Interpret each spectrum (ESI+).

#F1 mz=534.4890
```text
282.281 100 C18H36NO+,
260.237 80 C18H30N+,
256.262 19,
278.249 18 C18H32NO+,
243.210 18 C18H27+,
109.100 17,
281.296 14,
165.091 14 C10H13O2+,
283.288 11,
431.395 10,
187.151 9,
244.206 9 C17H26N+,
95.086 9 C7H11+,
264.272 9,
408.789 8,
202.171 7,
261.243 7,
532.420 7
```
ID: Likely the lipid Cer 34:3;O2 (C34H63NO3, [M+H]+). It comes off at 15.7 min.

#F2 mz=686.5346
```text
309.259 100 C23H33+,
355.262 51 C24H35O2+,
310.262 51,
319.249 42 C17H35O5+,
337.250 38,
245.155 29 C16H21O2+,
95.086 28 C7H11+,
149.135 28,
430.293 24 C26H40NO4+,
145.101 24 C11H13+,
356.270 23 C24H36O2+•,
159.113 22,
161.137 21,
215.178 20,
241.193 19,
338.255 19 C16H36NO6+,
225.168 18,
205.118 18
```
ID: Composition C42H72NO6+; not identified further. A better scan would help confirm this. It comes off at 15.8 min.

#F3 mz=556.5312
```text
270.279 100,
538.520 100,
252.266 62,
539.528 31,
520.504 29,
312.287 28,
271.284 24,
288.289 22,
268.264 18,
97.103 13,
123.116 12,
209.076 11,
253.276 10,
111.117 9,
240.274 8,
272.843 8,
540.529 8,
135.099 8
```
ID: Neutral losses: H2O to 538.520. Fragments with one fitting formula: 111.117 C8H15+. It comes off at 15.8 min.

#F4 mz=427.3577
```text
165.092 100 C10H13O2+,
205.127 19,
177.090 14 C11H13O2+,
163.111 11 C11H15O+,
166.093 9,
164.088 9,
191.108 9 C12H15O2+,
219.138 9 C14H19O2+,
149.093 8,
136.088 7,
203.107 6 C13H15O2+,
109.103 6,
137.095 6,
178.096 6,
187.115 5,
131.091 4
```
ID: C29H47O2+; most likely C29H46O2 as [M+H]+. No structure assigned. A better scan would help confirm this. It comes off at 15.8 min.

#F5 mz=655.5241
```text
308.259 100 C19H34NO2+,
280.265 99 C18H34NO+,
145.061 80 C5H9N2O3+,
251.238 59 C17H31O+,
395.290 53 C22H39N2O4+,
233.227 52 C17H29+,
413.299 33 C22H41N2O5+,
326.275 28,
163.072 25 C5H11N2O4+,
281.264 22,
106.050 21 C3H8NO3+,
252.238 20,
97.100 16,
655.520 16 C37H71N2O7+ precursor,
396.296 15,
298.275 15 C18H36NO2+,
309.256 15 C23H33+,
177.162 13
```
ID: [M+H]+ of C37H70N2O7; a weak lead is CC(C)CCCCCCCCCCCC(=O)OC(CCCCCCCCCCCC(C)C)CC(=O)NCC(=O)NC(CO)C(=O)O or something close to it. Likely class: Carboxylic acids and derivatives. It comes off at 15.9 min.
Chance of each structure for C37H70N2O7 [M+H]+: CC(C)CCCCCCCCCCCC(=O)OC(CCCCCCCCCCCC(C)C)CC(=O)NCC(=O)NC(CO)C(=O)O, p=0.37; NAGlySer 15:0/17:0, CCCCCCCCCCCCCCC(=O)OC(CCCCCCCC)CCCCCCCC(=O)NCC(=O)NC(CO)C(=O)O, p=0.05; none of these, p=0.58

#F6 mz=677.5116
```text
677.506 100 C37H70N2NaO7+ precursor,
590.474 17 C34H65NNaO5+ (C3H5NO2 lost),
435.285 16 C22H40N2NaO5+,
591.480 7,
128.032 6 C3H7NNaO3+,
659.496 5 C37H68N2NaO6+ (H2O lost),
436.288 4,
675.508 3,
572.462 2,
348.244 2,
417.271 2,
137.100 2,
348.214 2 C18H31NNaO4+,
551.334 2,
273.258 2 C20H33+,
245.199 2 C14H26N2Na+,
401.260 2,
187.146 2
```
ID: C37H70N2NaO7+; most likely C37H70N2O7 as [M+Na]+. No structure assigned. Likely class: Carboxylic acids and derivatives. A better scan would help confirm this. It comes off at 15.9 min.
Chance of each structure for C37H70N2O7 [M+Na]+: CC(C)CCCCCCCCCCCC(=O)OC(CCCCCCCCCCCC(C)C)CC(=O)NCC(=O)NC(CO)C(=O)O, p=0.39; NAGlySer 15:0/17:0, CCCCCCCCCCCCCCC(=O)OC(CCCCCCCC)CCCCCCCC(=O)NCC(=O)NC(CO)C(=O)O, p=0.06; CCCC(C)CCCCCCCCCC(CC(=O)NCC(=O)NC(CO)C(=O)O)OC(=O)CCCCCCCCCCCC(C)C, p=0.04; none of these, p=0.51

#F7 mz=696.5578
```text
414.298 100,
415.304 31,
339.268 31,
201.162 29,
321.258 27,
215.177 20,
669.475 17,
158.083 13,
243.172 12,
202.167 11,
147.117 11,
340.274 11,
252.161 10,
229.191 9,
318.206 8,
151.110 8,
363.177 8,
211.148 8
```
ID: Composition C44H74NO5+; not identified further. A better scan would help confirm this. It comes off at 16.0 min.

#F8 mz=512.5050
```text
270.280 100 C17H36NO+,
208.206 72 C14H26N+,
252.271 60,
494.491 56 C32H64NO2+ (H2O lost),
242.248 46 C15H32NO+,
495.496 38,
236.238 18 C16H30N+,
226.216 15 C14H28NO+,
95.084 13,
264.272 13,
271.278 11,
196.208 11,
288.288 10,
253.273 10,
240.271 10,
209.207 9,
243.254 9,
254.251 8
```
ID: C32H66NO3+; most likely C32H65NO3 as [M+H]+. No structure assigned. Likely class: Sphingolipids. A better scan would help confirm this. It comes off at 16.0 min.

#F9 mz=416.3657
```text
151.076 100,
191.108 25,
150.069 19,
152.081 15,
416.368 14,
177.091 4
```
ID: Candidate ion formulas, none certain: C24H51NO2P+ (score 0.12, explains 56%). It comes off at 16.0 min.

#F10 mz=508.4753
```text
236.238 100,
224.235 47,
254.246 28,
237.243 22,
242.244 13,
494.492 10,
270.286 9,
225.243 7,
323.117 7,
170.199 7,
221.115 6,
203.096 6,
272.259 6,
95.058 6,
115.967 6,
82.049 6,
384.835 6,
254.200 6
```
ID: Best ion formula, uncertain: C32H62NO3+. A better scan would help confirm this. It comes off at 16.0 min.

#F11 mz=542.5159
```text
270.278 100 C17H36NO+,
252.270 94 C17H34N+,
524.504 80 C33H66NO3+ (H2O lost),
525.504 30,
272.259 21 C16H34NO2+,
271.282 20,
253.272 14,
240.271 13,
506.495 12 C33H64NO2+ (2 H2O lost),
123.115 6,
251.004 6,
111.120 5,
254.244 5,
526.508 5,
109.103 5,
252.980 4,
226.248 4,
256.267 4
```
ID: C33H68NO4+; most likely C33H67NO4 as [M+H]+. No structure assigned. A better scan would help confirm this. It comes off at 16.1 min.

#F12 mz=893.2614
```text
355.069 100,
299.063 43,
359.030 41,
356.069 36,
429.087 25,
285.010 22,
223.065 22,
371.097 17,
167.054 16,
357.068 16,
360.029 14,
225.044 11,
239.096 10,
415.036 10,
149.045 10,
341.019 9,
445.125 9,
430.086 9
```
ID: Likely siloxane background ion. It comes off at 16.2 min.

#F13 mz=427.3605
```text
203.106 100 C13H15O2+,
165.091 52 C10H13O2+,
177.091 21 C11H13O2+,
149.099 15,
231.141 11,
171.121 11,
107.083 10,
205.121 9,
216.113 8,
163.106 8,
135.116 8,
181.086 8,
119.082 7,
219.135 7,
139.074 6,
217.119 6,
413.349 6,
199.097 6
```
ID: Best ion formula, uncertain: C29H47O2+. A better scan would help confirm this. It comes off at 16.3 min.

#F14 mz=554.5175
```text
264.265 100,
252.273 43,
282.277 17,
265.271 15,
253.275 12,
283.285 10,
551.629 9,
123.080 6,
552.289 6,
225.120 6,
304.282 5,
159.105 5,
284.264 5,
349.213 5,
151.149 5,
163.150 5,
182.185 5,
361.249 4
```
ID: Best ion formula, uncertain: C34H68NO4+. A better scan would help confirm this. Some main peaks are unassigned, so the spectrum may be mixed. It comes off at 16.3 min.

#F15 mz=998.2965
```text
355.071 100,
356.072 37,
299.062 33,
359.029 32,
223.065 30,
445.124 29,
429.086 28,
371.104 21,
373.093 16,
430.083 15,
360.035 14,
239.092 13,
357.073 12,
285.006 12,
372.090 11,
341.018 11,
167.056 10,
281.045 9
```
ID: Likely siloxane background ion. It comes off at 16.4 min.

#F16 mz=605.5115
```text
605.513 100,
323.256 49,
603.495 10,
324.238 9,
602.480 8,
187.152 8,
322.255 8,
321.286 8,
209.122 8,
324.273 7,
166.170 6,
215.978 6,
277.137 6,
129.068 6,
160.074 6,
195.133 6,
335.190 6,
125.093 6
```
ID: Best ion formula, uncertain: C36H70NaO5+. This ion alone may not settle the call. It comes off at 16.4 min.

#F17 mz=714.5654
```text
414.300 100 C26H40NO3+,
415.305 36,
339.267 27,
321.254 17,
215.181 17 C16H23+,
711.554 16,
304.192 15 C18H26NO3+,
158.082 13 C7H12NO3+,
280.197 11,
161.132 11 C12H17+,
203.147 11,
306.201 10,
229.196 10 C17H25+,
211.145 10,
239.146 9,
189.161 9,
109.097 9,
238.144 9 C13H20NO3+
```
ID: C44H76NO6+; most likely C44H75NO6 as [M+H]+. No structure assigned. Likely class: Steroids and steroid derivatives. A better scan would help confirm this. It comes off at 16.4 min.
Chance of each structure for C44H75NO6 [M+H]+: CCCCCCCCC=CCCCCCCCC(=O)OC1CCC2(C)C(CCC3C2CC(O)C2(C)C(C(C)CCC(=O)NCC(=O)O)CCC32)C1 (in silico), p=0.12; none of these, p=0.88

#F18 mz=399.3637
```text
109.065 100 C7H9O+,
97.066 64 C6H9O+,
399.364 39 C28H47O+ precursor,
123.080 24 C8H11O+,
149.133 16 C11H17+,
109.100 13,
110.070 13,
163.112 13 C11H15O+,
381.357 12,
135.117 11 C10H15+,
123.117 10 C9H15+,
121.104 10,
133.100 9 C10H13+,
177.131 8,
147.117 8 C11H15+,
145.103 8,
189.162 7,
171.118 7
```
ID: [M+H]+ of C28H46O; best candidate, uncertain: campest-4-en-3-one, CC(C)C(C)CCC(C)C1CCC2C3CCC4=CC(=O)CCC4(C)C3CCC12C. Likely class: Steroids and steroid derivatives. It comes off at 16.4 min.
Chance of each structure for C28H46O [M+H]+: campest-4-en-3-one, CC(C)C(C)CCC(C)C1CCC2C3CCC4=CC(=O)CCC4(C)C3CCC12C, p=0.66; CCC(C)CCCC(C)C1CCC2C3CCC4=CC(=O)CCC4(C)C3CCC12C, p=0.03; none of these, p=0.31

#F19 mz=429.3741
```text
165.091 100 C10H13O2+,
191.107 23 C12H15O2+,
177.091 19 C11H13O2+,
205.122 19 C13H17O2+,
149.097 13,
164.083 13 C10H12O2+•,
166.095 9,
163.112 9 C11H15O+,
219.138 8 C14H19O2+,
429.373 7 C29H49O2+ precursor,
175.111 7 C12H15O+,
233.155 6 C15H21O2+,
137.096 5 C9H13O+,
173.130 5
```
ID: C29H49O2+; most likely C29H48O2 as [M+H]+. No structure assigned. Likely class: Prenol lipids. It comes off at 16.5 min.
Chance of each structure for C29H48O2 [M+H]+: C=C(C)CCCC(C)CCCC(C)CCCC1(C)CCc2c(C)c(O)c(C)c(C)c2O1, p=0.30; C=C(C)C(CCC(C)CCCC(C)C)CCC1(C)CCc2c(C)c(O)c(C)c(C)c2O1, p=0.03; none of these, p=0.67

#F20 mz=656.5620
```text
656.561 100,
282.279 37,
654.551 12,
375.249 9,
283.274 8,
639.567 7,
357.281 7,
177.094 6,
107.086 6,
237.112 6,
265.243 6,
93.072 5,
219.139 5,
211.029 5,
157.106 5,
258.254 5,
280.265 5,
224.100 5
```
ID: Best ion formula, uncertain: C42H74NO4+. A better scan would help confirm this. It comes off at 16.6 min.

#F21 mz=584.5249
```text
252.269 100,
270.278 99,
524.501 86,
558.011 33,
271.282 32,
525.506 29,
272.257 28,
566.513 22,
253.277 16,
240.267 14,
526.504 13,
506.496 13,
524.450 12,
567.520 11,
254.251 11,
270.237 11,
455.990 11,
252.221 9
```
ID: Neutral losses: H2O to 566.513, C2H4O2 to 524.501. It comes off at 16.9 min.

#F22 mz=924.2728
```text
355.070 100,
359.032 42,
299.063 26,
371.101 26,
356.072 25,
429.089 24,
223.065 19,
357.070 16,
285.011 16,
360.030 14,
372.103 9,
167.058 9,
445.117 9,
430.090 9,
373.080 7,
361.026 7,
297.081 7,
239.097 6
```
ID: Likely siloxane background ion. It comes off at 17.0 min.

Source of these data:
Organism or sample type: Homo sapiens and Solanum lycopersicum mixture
MS platform: maXis
Preparation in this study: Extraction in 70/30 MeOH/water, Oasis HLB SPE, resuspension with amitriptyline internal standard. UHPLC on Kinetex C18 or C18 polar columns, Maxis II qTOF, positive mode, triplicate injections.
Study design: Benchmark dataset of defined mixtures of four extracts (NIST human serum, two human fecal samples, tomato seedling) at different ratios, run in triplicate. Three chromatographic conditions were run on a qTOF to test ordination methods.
Serum percent: 0
Extract: 70/30 methanol/water, SPE Oasis HLB
Material: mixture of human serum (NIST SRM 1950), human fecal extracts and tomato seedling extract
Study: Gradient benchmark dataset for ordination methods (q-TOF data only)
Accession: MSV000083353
